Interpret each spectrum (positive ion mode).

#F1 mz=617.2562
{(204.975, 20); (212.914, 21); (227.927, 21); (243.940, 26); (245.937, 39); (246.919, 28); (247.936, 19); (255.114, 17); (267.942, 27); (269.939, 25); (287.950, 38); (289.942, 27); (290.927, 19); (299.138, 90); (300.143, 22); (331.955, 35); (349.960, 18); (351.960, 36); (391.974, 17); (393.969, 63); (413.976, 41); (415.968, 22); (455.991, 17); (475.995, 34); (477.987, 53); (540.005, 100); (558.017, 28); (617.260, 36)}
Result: Tentative composition C33H37N4O8+. This scan alone may not settle the call. Much of the strong signal is not assigned to this ion. Observed at 4.7 min.

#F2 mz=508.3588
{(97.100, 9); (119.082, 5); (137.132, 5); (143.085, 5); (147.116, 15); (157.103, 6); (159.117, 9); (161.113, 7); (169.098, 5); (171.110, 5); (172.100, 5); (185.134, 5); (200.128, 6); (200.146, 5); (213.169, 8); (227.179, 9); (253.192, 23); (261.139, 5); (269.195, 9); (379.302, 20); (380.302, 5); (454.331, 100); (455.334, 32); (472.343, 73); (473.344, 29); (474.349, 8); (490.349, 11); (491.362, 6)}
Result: Low-mass fragments fit 159.117 C12H15+, 147.116 C11H15+, 143.085 C11H11+. Observed at 5.1 min.

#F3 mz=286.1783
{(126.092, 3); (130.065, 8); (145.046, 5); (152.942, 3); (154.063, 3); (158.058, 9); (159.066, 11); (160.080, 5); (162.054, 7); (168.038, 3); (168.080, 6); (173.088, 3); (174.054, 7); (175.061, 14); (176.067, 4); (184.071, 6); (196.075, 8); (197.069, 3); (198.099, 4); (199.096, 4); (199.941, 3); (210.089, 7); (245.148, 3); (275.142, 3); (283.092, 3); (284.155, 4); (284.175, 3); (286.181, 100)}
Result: No confident match or formula. Observed at 5.1 min.

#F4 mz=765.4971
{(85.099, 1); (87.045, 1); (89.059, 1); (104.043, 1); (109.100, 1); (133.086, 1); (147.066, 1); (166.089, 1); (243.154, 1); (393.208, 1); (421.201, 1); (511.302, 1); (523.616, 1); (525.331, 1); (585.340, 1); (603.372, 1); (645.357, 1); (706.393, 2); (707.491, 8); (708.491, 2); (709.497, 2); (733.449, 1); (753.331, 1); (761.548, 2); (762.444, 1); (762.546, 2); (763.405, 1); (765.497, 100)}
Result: The ion is C37H74NaO14+. This ion alone may not settle the call. Observed at 6.9 min.

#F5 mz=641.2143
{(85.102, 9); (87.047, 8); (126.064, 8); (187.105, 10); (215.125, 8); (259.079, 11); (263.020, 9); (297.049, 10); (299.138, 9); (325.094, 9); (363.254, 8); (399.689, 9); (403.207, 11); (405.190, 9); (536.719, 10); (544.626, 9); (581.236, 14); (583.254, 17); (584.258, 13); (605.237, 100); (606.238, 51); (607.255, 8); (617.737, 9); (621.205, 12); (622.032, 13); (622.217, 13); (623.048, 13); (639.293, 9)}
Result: Losses from the precursor: HF to 621.205, HCl to 605.237. Observed at 4.9 min.

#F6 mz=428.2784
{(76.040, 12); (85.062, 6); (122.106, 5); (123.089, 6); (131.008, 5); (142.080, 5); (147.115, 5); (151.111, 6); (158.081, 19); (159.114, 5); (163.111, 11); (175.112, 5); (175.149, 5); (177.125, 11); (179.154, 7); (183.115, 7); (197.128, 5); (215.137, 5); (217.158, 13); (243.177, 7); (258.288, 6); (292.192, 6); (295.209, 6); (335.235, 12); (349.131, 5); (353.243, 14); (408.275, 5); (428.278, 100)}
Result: Tentative composition C26H38NO4+. Observed at 5.2 min.

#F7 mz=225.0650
{(179.060, 45) = C12H7N2+ (loss of CH2O2); (180.063, 8); (197.070, 4) = C12H9N2O+ (loss of CO); (207.054, 87) = C13H7N2O+ (loss of H2O); (208.058, 9); (225.065, 100) = precursor}
Result: [M+H]+ of C13H8N2O2, probably phenazine-1-carboxylic acid, O=C(O)c1cccc2nc3ccccc3nc12. Observed at 4.1 min.
Chance of each structure for C13H8N2O2 [M+H]+: phenazine-1-carboxylic acid, O=C(O)c1cccc2nc3ccccc3nc12 89%; something else 11%

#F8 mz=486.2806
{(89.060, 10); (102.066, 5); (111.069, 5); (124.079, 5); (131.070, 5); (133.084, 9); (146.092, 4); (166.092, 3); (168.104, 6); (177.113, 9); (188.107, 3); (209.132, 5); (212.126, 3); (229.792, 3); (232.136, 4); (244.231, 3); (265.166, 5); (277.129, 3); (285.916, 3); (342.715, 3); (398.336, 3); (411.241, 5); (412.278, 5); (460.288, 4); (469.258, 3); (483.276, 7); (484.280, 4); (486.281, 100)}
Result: Tentative composition C26H41NNaO6+. This ion alone may not settle the call. Observed at 4.1 min.

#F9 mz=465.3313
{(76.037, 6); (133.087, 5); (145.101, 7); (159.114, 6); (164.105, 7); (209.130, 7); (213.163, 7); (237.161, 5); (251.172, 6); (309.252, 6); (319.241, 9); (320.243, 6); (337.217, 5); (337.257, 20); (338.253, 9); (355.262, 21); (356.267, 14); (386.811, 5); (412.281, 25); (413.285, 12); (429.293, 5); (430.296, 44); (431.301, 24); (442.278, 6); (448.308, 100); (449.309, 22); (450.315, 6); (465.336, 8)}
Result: Tentative composition C26H45N2O5+. This ion alone may not settle the call. Observed at 4.6 min.

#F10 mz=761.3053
{(162.086, 9) = C5H12N3O3+; (181.046, 9); (225.099, 7); (241.140, 10) = C11H19N3O3+•; (265.999, 7); (297.122, 7) = C17H17N2O3+; (299.137, 28) = C17H19N2O3+; (300.147, 25) = C17H20N2O3+•; (339.132, 7) = C19H19N2O4+; (341.152, 7) = C24H21O2+; (345.192, 7) = C18H25N4O3+; (363.157, 7); (383.190, 7); (396.214, 11); (416.260, 8); (436.143, 7) = C17H26NO12+; (475.167, 100); (476.153, 16) = C23H26NO10+; (479.497, 8); (479.527, 7); (480.312, 9); (545.109, 8) = C29H21O11+; (620.151, 8) = C30H26N3O12+; (621.424, 10); (649.017, 8); (675.252, 7) = C36H39N2O11+ (loss of C3H6N2O); (737.942, 9); (759.292, 7)}
Result: Tentative composition C39H45N4O12+. This scan alone may not settle the call. Observed at 5.0 min.
Chance of each structure for C39H44N4O12 [M+H]+: Bilirubin glucuronide, C=CC1=C(C)C(=Cc2[nH]c(Cc3[nH]c(C=C4NC(=O)C(C)=C4C=C)c(C)c3CCC(=O)O)c(CCC(=O)OC3OC(C(=O)O)C(O)C(O)C3O)c2C)NC1=O 13%; mono(glucosyluronic acid)bilirubin, C=CC1=C(C)C(=Cc2[nH]c(Cc3[nH]c(C=C4NC(=O)C(C)=C4C=C)c(C)c3CCC(=O)OC3OC(C(=O)O)C(O)C(O)C3O)c(CCC(=O)O)c2C)NC1=O 9%; C=CC1=C(C)C(=Cc2[nH]c(Cc3[nH]c(C=C4NC(=O)C(C)=C4C=C)c(C)c3CCC(=O)O)c(CCC(=O)OC3C(O)OC(C(=O)O)C(O)C3O)c2C)NC1=O 3%; something else 75%

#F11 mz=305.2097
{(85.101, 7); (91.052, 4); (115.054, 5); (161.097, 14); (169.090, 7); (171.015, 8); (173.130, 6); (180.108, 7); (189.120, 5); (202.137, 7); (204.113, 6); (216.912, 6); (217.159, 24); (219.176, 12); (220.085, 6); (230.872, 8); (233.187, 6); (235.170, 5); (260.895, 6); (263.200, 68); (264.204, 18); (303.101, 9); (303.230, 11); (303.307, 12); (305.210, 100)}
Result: The ion is C19H29O3+. This scan alone may not settle the call. Observed at 6.1 min.

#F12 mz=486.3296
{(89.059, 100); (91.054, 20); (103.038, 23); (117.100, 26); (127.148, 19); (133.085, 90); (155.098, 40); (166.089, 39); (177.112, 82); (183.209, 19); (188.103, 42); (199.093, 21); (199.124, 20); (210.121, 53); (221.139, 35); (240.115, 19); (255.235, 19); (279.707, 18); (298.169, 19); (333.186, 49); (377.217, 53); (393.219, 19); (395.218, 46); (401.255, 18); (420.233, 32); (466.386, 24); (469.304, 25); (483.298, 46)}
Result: Losses from the precursor: NH3 to 469.304. Low-mass fragments fit 127.148 C9H19+, 103.038 C4H7O3+, 91.054 C7H7+, 89.059 C4H9O2+. Observed at 6.8 min.

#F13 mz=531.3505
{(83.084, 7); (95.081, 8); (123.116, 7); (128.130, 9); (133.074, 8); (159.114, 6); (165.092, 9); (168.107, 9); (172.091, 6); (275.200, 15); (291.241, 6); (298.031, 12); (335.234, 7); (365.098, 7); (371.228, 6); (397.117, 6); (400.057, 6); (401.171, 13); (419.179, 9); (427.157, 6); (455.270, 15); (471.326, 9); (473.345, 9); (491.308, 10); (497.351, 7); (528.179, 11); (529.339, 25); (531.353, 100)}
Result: Low-mass fragments fit 123.116 C9H15+. Observed at 5.8 min.

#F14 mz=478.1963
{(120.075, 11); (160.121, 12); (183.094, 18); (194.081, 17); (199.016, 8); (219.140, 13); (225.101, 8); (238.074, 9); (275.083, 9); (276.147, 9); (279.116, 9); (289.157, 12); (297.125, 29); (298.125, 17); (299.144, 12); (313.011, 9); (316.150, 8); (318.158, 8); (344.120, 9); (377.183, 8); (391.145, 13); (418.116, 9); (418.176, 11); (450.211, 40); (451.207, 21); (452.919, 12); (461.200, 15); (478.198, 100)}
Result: Tentative composition C26H28N3O6+. This scan alone may not settle the call. Observed at 5.0 min.

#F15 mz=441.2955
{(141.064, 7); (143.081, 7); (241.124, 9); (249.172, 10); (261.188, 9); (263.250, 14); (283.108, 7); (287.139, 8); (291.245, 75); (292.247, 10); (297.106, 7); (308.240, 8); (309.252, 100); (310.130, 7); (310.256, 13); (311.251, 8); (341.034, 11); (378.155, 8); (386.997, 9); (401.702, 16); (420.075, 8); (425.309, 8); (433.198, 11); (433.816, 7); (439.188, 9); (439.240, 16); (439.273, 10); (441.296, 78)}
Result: Losses from the precursor: C5H8O4 to 309.252. Low-mass fragments fit 143.081 C6H11N2O2+. Observed at 4.5 min.

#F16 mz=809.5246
{(89.061, 1); (103.038, 1) = C4H7O3+; (121.104, 1); (148.102, 1); (198.146, 1); (243.150, 1); (271.235, 1); (299.241, 1); (316.293, 1); (477.222, 1); (569.347, 1); (584.278, 1); (594.032, 1); (751.516, 11); (752.530, 3); (753.541, 1); (757.073, 1); (767.783, 1); (768.996, 1); (784.463, 1); (805.483, 1); (805.573, 4); (805.965, 1); (806.115, 1); (806.481, 1); (806.576, 1); (807.575, 1); (809.523, 100) = precursor}
Result: [M+Na]+ of C39H78O15; a weak lead is CCCCCCCCCCCCCOCCOCCOCCOCCOCCOCCOCCOCCOCCOCCOCCOCCOCC(=O)O or something close to it. This scan alone may not settle the call. Observed at 6.9 min.
Chance of each structure for C39H78O15 [M+Na]+: CCCCCCCCCCCCCOCCOCCOCCOCCOCCOCCOCCOCCOCCOCCOCCOCCOCC(=O)O 62%; something else 38%

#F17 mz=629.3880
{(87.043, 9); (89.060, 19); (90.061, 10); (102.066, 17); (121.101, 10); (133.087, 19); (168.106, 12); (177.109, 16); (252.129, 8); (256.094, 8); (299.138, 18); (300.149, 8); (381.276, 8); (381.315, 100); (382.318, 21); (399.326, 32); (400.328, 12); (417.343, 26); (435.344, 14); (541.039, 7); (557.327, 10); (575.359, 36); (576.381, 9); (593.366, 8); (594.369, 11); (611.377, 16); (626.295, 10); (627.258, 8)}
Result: The ion is C33H57O11+. This scan alone may not settle the call. Much of the strong signal is not assigned to this ion. Observed at 4.5 min.

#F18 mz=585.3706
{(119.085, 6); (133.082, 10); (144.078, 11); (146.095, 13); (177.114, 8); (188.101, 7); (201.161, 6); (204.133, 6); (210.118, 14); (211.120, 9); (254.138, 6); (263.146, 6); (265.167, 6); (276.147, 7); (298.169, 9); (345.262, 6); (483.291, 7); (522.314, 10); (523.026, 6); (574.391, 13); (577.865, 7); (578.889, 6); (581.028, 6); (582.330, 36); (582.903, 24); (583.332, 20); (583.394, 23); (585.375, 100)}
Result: Low-mass fragments fit 119.085 C9H11+. Observed at 6.8 min.

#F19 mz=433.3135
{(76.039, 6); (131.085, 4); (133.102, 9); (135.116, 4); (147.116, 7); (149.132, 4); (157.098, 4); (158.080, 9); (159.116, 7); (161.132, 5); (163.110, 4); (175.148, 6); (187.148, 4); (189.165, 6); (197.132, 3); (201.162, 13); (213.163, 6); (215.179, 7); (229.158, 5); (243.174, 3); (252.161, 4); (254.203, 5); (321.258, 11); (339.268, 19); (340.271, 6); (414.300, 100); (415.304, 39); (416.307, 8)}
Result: The ion is C23H45O7+. Possibly formed in the source. Observed at 4.8 min.

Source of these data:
Sample origin: Homo sapiens
Instrument: maXis impact HD
Run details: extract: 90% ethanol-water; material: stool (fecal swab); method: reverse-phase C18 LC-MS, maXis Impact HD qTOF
Dataset: American Gut Phase 1 - Metabolomics
